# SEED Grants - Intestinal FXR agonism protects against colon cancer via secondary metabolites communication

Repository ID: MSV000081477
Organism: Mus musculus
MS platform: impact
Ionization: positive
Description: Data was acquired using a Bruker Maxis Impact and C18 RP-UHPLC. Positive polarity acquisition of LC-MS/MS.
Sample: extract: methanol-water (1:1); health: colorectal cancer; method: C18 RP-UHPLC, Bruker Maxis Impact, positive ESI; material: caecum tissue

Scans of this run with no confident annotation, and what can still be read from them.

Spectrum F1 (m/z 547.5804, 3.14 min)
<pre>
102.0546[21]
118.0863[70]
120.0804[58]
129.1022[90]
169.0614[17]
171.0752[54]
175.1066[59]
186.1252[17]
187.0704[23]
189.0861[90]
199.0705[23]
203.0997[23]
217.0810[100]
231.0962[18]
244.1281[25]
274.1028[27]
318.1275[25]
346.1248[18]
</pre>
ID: Fragments with one fitting formula: 129.1022 C6H13N2O+, 120.0804 C8H10N+, 118.0863 C5H12NO2+, 102.0546 C4H8NO2+. Commonly read as 120.0804 (phenylalanine immonium), though other structures fit.

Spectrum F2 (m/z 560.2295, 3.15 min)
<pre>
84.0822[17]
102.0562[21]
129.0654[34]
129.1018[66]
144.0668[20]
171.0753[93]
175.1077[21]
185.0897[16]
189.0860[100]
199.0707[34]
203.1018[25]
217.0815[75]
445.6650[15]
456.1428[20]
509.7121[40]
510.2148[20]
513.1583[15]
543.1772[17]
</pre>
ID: Fragments with one fitting formula: 171.0753 C7H11N2O3+, 129.0654 C5H9N2O2+.

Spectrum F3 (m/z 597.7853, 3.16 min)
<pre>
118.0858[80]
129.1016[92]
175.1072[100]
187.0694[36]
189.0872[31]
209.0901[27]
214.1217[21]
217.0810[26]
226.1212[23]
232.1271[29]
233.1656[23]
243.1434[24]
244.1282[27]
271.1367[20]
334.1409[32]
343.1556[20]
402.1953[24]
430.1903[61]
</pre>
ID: Fragments with one fitting formula: 118.0858 C5H12NO2+.

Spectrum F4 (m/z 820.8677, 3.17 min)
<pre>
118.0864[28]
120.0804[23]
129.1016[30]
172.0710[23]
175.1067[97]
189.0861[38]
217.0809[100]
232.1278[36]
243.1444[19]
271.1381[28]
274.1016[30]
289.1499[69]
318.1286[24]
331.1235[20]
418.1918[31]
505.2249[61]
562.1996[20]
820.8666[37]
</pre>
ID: Fragments with one fitting formula: 120.0804 C8H10N+, 118.0864 C5H12NO2+. Commonly read as 120.0804 (phenylalanine immonium), though other structures fit.

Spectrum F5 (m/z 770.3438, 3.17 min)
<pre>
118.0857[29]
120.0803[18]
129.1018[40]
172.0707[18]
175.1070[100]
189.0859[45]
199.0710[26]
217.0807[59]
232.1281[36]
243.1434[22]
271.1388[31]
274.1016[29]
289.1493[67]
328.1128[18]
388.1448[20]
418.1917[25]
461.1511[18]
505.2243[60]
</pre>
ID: Fragments with one fitting formula: 172.0707 C6H10N3O3+, 120.0803 C8H10N+, 118.0857 C5H12NO2+. Commonly read as 120.0803 (phenylalanine immonium), though other structures fit.

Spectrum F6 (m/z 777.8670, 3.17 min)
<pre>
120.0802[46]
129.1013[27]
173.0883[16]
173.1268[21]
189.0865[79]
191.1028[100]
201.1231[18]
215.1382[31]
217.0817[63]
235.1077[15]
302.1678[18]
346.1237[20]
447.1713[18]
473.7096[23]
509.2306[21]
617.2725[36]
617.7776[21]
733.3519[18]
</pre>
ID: Fragments with one fitting formula: 120.0802 C8H10N+. Commonly read as 120.0802 (phenylalanine immonium), though other structures fit.

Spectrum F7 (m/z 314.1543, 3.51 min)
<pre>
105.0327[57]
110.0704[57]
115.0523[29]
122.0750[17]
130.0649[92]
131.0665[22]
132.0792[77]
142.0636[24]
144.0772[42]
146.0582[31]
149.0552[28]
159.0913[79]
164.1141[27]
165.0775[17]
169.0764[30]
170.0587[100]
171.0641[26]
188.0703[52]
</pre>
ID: Fragments with one fitting formula: 130.0649 C9H8N+, 110.0704 C5H8N3+. Commonly read as 130.0649 (indole methylene), 110.0704 (histidine immonium), though other structures fit.

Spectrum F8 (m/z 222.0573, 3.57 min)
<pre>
115.0565[9]
116.0464[8]
118.0663[69]
121.0161[6]
128.0480[7]
130.0617[15]
131.0688[8]
142.0606[9]
143.0728[21] [C10H9N+•]
144.0889[6]
148.0206[23] [C8H6NS+ (C3H6O2 lost)]
149.0250[10]
162.0389[7]
170.0563[8]
171.0635[7]
176.0517[83] [C10H10NS+ (CH2O2 lost)]
204.0467[100] [C11H10NOS+ (H2O lost)]
205.0505[16]
</pre>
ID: Ion formula probably C11H12NO2S+. This spectrum alone may not be enough to confirm it. Estimated probability 0.83.

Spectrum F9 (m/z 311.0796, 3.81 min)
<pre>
92.0501[10] [C6H6N+ from *c1ccc(N)cc1]
108.0446[41] [C6H6NO+]
127.0503[4] [C5H7N2O2+]
141.0532[6]
154.0608[12] [C6H8N3O2+ from *Nc1cc(OC)nc(OC)n1]
155.0670[7]
156.0106[25] [C6H6NO2S+ from *S(=O)(=O)c1ccc(N)cc1]
156.0758[100] [C6H10N3O2+ from *Nc1cc(OC)nc(OC)n1]
157.0791[8]
173.0575[17] [C9H7N3O+•]
218.0222[9] [C6H8N3O4S+ from *S(=O)(=O)Nc1cc(OC)nc(OC)n1]
230.0782[7]
245.1013[14] [C12H13N4O2+ (H2O2S lost)]
311.0794[13] [C12H15N4O4S+ (precursor)]
</pre>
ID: Likely Sulfadimethoxine, COc1cc(NS(=O)(=O)c2ccc(N)cc2)nc(OC)n1 (C12H14N4O4S, [M+H]+). Estimated probability 0.79.
Structure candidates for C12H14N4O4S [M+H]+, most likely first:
79% Sulfadimethoxine, COc1cc(NS(=O)(=O)c2ccc(N)cc2)nc(OC)n1
9% sulphamoprine, COc1cc(OC)nc(NS(=O)(=O)c2ccc(N)cc2)n1
5% Sulfadoxine, COc1ncnc(NS(=O)(=O)c2ccc(N)cc2)c1OC
7% not listed

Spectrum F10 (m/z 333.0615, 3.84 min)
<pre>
105.0318[39]
110.0695[7] [C3H9N3Na+]
123.1129[7]
131.0008[7]
149.0592[100] [C9H9O2+]
150.0643[12]
150.9635[8]
153.0168[6]
160.0807[8]
178.0650[6]
187.0408[7]
209.1460[6]
210.1326[7]
237.0905[7]
241.0963[9]
313.1993[8]
314.2104[10]
331.2094[45]
</pre>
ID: Likely Sulfadimethoxine, COc1cc(NS(=O)(=O)c2ccc(N)cc2)nc(OC)n1 (C12H14N4O4S, [M+Na]+). Likely class: Benzene and substituted derivatives. This ion alone may not settle the call. Estimated probability 0.74.

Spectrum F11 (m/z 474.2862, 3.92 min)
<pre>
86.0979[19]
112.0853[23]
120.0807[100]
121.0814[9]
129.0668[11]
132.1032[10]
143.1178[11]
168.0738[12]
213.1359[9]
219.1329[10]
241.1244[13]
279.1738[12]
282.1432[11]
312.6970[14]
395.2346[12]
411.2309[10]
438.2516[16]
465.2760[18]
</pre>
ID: Fragments with one fitting formula: 143.1178 C7H15N2O+, 120.0807 C8H10N+. Commonly read as 120.0807 (phenylalanine immonium), though other structures fit.

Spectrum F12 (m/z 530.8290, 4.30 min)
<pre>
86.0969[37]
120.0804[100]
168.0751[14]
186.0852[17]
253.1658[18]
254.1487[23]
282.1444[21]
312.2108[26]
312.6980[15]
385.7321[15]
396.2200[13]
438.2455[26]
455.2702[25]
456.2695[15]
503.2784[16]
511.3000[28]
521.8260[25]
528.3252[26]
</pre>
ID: Fragments with one fitting formula: 120.0804 C8H10N+, 86.0969 C5H12N+. Commonly read as 120.0804 (phenylalanine immonium), 86.0969 (leucine or isoleucine immonium), though other structures fit.

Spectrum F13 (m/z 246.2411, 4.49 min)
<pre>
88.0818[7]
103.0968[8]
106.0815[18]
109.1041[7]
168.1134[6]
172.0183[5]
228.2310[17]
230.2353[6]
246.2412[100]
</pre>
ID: The ion is C14H32NO2+. A better scan would help confirm this.

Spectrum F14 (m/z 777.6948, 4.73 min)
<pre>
129.0974[7]
157.0815[7]
167.1161[7]
214.1194[8]
224.0663[6]
323.9624[12]
350.9721[6]
379.9536[10]
385.1670[6]
574.4337[6]
582.3647[5]
604.7833[23]
605.7853[5]
633.7635[19]
718.6547[7]
731.6890[100] [C46H92NaO4+ (CH2O2 lost)]
732.6858[28]
750.3785[5]
</pre>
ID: The ion is C47H94NaO6+. A better scan would help confirm this. Estimated probability 0.90.

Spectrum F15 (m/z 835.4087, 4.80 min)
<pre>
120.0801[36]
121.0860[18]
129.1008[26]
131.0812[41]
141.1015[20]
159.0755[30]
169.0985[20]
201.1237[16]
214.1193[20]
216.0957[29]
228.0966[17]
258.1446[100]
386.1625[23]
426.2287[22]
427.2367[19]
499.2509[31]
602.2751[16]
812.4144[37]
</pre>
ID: Fragments with one fitting formula: 159.0755 C6H11N2O3+, 131.0812 C5H11N2O2+, 120.0801 C8H10N+. Commonly read as 120.0801 (phenylalanine immonium), though other structures fit.
